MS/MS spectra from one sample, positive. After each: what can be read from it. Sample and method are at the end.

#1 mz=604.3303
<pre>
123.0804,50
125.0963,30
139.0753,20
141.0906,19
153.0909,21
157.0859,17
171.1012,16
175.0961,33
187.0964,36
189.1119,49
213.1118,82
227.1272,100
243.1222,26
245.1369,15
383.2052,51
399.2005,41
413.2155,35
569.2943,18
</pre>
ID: Fragments with one fitting formula: 157.0859 C8H13O3+, 125.0963 C8H13O+, 123.0804 C8H11O+. Formula: undetermined. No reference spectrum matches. Retention time: 4.5 min.

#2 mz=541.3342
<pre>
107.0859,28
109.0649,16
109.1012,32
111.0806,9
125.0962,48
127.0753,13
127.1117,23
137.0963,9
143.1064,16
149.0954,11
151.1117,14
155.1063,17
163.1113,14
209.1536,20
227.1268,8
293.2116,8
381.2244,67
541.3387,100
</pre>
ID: Fragments with one fitting formula: 155.1063 C9H15O2+, 151.1117 C10H15O+, 143.1064 C8H15O2+, 137.0963 C9H13O+, 127.1117 C8H15O+, 127.0753 C7H11O2+, 125.0962 C8H13O+, 111.0806 C7H11O+, 109.1012 C8H13+, 109.0649 C7H9O+, 107.0859 C8H11+. Formula: undetermined. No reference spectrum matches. Retention time: 4.5 min.

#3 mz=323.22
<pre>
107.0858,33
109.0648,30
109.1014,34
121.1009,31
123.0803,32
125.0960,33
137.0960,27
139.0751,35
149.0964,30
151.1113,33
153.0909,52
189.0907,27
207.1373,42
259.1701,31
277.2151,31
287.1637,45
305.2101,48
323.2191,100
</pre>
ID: Fragments with one fitting formula: 137.0960 C9H13O+, 125.0960 C8H13O+, 123.0803 C8H11O+, 109.1014 C8H13+, 109.0648 C7H9O+, 107.0858 C8H11+. Formula: undetermined. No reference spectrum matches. Retention time: 4.6 min.

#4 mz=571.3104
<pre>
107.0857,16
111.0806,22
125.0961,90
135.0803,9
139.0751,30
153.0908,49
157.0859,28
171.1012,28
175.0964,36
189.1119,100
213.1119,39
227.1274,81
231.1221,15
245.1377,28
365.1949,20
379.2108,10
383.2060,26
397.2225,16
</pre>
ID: Fragments with one fitting formula: 157.0859 C8H13O3+, 135.0803 C9H11O+, 125.0961 C8H13O+, 111.0806 C7H11O+, 107.0857 C8H11+. Formula: undetermined. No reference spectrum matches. Retention time: 4.6 min.

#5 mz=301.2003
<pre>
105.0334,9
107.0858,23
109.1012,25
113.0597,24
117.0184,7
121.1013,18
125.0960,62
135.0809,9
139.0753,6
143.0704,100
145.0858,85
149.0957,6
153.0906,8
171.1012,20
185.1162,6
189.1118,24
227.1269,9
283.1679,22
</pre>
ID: Fragments with one fitting formula: 145.0858 C7H13O3+, 143.0704 C7H11O3+, 125.0960 C8H13O+, 117.0184 C4H5O4+, 113.0597 C6H9O2+, 109.1012 C8H13+, 107.0858 C8H11+. Formula: undetermined. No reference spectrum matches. Retention time: 4.7 min.

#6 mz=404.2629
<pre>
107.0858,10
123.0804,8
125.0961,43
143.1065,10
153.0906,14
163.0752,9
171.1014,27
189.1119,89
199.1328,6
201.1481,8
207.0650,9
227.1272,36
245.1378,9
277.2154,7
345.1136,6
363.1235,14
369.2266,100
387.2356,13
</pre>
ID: Fragments with one fitting formula: 171.1014 C9H15O3+, 143.1065 C8H15O2+, 125.0961 C8H13O+, 123.0804 C8H11O+, 107.0858 C8H11+. Formula: undetermined. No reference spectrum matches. Retention time: 4.7 min.

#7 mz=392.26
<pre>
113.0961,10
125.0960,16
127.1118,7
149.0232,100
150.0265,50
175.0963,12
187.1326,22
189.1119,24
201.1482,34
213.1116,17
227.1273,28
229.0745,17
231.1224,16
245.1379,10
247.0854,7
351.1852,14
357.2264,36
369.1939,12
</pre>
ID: Fragments with one fitting formula: 127.1118 C8H15O+, 125.0960 C8H13O+, 113.0961 C7H13O+. Formula: undetermined. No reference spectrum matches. Retention time: 4.7 min.

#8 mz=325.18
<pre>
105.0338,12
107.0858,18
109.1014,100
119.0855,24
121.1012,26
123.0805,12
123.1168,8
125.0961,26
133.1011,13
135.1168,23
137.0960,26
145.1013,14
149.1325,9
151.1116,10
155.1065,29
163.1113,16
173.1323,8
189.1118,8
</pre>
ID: Fragments with one fitting formula: 173.1323 C13H17+, 155.1065 C9H15O2+, 151.1116 C10H15O+, 149.1325 C11H17+, 145.1013 C11H13+, 137.0960 C9H13O+, 135.1168 C10H15+, 133.1011 C10H13+, 125.0961 C8H13O+, 123.1168 C9H15+, 123.0805 C8H11O+, 119.0855 C9H11+, 109.1014 C8H13+, 107.0858 C8H11+. Formula: undetermined. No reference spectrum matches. Retention time: 4.9 min.

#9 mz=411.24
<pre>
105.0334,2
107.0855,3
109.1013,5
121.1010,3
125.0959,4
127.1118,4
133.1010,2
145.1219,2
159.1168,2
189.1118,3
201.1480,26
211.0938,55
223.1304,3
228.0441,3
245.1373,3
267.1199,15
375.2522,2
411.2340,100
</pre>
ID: Fragments with one fitting formula: 127.1118 C8H15O+, 125.0959 C8H13O+, 109.1013 C8H13+. Formula: undetermined. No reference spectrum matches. Retention time: 5.0 min.

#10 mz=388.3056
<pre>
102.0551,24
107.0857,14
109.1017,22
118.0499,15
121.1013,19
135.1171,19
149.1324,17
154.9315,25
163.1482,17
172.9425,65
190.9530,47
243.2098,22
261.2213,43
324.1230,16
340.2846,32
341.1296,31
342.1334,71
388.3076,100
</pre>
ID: Fragments with one fitting formula: 163.1482 C12H19+, 149.1324 C11H17+, 135.1171 C10H15+, 118.0499 C4H8NO3+, 109.1017 C8H13+, 107.0857 C8H11+, 102.0551 C4H8NO2+. Formula: undetermined. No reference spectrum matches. Retention time: 5.1 min.

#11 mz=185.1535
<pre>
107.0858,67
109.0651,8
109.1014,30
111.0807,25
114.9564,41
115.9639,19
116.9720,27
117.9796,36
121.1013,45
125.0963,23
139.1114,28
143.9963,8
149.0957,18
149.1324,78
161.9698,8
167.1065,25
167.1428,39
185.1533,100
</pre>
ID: Fragments with one fitting formula: 167.1428 C11H19O+, 139.1114 C9H15O+, 125.0963 C8H13O+, 111.0807 C7H11O+, 109.1014 C8H13+. Formula: undetermined. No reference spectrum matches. Retention time: 5.2 min.

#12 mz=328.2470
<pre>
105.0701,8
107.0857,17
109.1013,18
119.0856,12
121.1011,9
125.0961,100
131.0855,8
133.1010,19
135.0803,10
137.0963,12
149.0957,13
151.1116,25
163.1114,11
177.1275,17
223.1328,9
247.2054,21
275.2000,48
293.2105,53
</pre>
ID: Fragments with one fitting formula: 151.1116 C10H15O+, 137.0963 C9H13O+, 125.0961 C8H13O+, 119.0856 C9H11+, 109.1013 C8H13+, 107.0857 C8H11+, 105.0701 C8H9+. Formula: undetermined. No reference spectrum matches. Retention time: 5.2 min.

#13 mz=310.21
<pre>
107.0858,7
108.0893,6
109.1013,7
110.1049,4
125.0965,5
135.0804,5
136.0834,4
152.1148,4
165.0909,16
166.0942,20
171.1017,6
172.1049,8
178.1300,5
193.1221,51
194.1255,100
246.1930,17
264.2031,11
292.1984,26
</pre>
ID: Best ion formula, uncertain: C18H29O4+. What was isolated is the M+1 isotope of that ion. Retention time: 5.2 min.

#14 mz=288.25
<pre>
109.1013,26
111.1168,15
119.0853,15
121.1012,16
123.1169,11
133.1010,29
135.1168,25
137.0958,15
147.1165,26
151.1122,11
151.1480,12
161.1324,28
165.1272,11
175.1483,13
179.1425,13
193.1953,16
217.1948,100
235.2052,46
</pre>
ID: Formula: undetermined. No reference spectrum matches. Retention time: 5.3 min.

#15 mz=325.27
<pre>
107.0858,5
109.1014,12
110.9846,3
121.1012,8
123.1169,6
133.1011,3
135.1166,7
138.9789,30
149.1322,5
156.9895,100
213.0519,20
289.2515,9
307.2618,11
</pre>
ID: Fragments with one fitting formula: 123.1169 C9H15+, 109.1014 C8H13+, 107.0858 C8H11+. Formula: undetermined. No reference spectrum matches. Retention time: 5.3 min.

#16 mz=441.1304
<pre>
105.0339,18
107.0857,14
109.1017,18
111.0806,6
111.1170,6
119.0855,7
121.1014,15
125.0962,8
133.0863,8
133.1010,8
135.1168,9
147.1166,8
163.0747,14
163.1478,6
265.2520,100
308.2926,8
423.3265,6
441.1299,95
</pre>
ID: Fragments with one fitting formula: 163.1478 C12H19+, 147.1166 C11H15+, 135.1168 C10H15+, 133.1010 C10H13+, 133.0863 C6H13O3+, 125.0962 C8H13O+, 119.0855 C9H11+, 111.1170 C8H15+, 111.0806 C7H11O+, 109.1017 C8H13+, 107.0857 C8H11+. Formula: undetermined. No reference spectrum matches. Retention time: 5.4 min.

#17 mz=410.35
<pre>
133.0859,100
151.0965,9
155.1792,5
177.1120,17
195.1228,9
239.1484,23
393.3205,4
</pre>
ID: Fragments with one fitting formula: 151.0965 C6H15O4+, 133.0859 C6H13O3+. Possible markers: 133.0859 (polyethylene glycol unit). Formula: undetermined. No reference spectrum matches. Retention time: 5.4 min.

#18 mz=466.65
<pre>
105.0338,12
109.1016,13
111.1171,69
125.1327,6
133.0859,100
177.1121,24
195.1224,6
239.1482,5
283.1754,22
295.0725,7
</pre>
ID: Fragments with one fitting formula: 133.0859 C6H13O3+, 125.1327 C9H17+, 111.1171 C8H15+, 109.1016 C8H13+. Possible markers: 133.0859 (polyethylene glycol unit). Formula: undetermined. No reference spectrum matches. Retention time: 5.5 min.

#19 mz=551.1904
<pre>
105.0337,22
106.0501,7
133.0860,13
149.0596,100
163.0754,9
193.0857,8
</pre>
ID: Fragments with one fitting formula: 133.0860 C6H13O3+, 106.0501 C3H8NO3+. Formula: undetermined. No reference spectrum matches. Retention time: 5.5 min.

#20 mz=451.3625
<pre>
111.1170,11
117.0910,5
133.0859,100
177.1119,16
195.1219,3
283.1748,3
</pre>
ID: Fragments with one fitting formula: 133.0859 C6H13O3+, 111.1170 C8H15+. Possible markers: 133.0859 (polyethylene glycol unit). Formula: undetermined. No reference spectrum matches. Retention time: 5.6 min.

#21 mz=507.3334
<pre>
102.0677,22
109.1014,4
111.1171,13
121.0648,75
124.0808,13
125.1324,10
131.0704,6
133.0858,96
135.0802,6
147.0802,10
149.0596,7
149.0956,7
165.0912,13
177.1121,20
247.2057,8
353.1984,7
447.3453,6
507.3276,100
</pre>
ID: Fragments with one fitting formula: 165.0912 C10H13O2+, 135.0802 C9H11O+, 133.0858 C6H13O3+, 131.0704 C6H11O3+, 125.1324 C9H17+, 121.0648 C8H9O+, 111.1171 C8H15+. Possible markers: 133.0858 (polyethylene glycol unit). Formula: undetermined. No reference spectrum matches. Retention time: 5.7 min.

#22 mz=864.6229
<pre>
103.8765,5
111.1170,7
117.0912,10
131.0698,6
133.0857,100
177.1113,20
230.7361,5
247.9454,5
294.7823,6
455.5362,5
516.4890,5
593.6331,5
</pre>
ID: Fragments with one fitting formula: 133.0857 C6H13O3+, 117.0912 C6H13O2+, 111.1170 C8H15+. Possible markers: 133.0857 (polyethylene glycol unit). Formula: undetermined. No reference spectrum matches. Retention time: 5.8 min.

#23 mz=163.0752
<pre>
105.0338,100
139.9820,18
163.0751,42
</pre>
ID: Formula: undetermined. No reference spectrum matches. Retention time: 5.8 min.

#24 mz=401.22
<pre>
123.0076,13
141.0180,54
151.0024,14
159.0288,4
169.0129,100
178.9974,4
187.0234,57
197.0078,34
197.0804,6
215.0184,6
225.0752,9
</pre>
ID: Formula: undetermined. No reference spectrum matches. Retention time: 5.9 min.

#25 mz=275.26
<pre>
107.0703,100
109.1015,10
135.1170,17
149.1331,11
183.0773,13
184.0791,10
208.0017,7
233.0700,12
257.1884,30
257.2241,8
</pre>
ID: Fragments with one fitting formula: 107.0703 C4H11O3+. Formula: undetermined. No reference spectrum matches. Retention time: 6.0 min.

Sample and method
The study covers: Homo sapiens, Felis catus
Acquired on: qExactive
This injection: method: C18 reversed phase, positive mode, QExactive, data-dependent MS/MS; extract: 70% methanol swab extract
Title: Fermentation Festival Samples GNPS
